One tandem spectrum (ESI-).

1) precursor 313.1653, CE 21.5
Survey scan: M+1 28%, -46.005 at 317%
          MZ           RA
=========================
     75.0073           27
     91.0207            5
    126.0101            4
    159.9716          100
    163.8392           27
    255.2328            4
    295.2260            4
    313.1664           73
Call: Ion formula probably C16H25O6-. This scan alone may not settle the call. Elutes at 1.7 min.

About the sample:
Sample origin: Solanum lycopersicum
Instrument: Thermo Q Exactive Plus Orbitrap
Method: C30 reversed phase, negative mode
Material: roots
Strain: Moneymaker
Extract: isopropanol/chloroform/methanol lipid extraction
Treatment: hypoxia (48 h waterlogging)
This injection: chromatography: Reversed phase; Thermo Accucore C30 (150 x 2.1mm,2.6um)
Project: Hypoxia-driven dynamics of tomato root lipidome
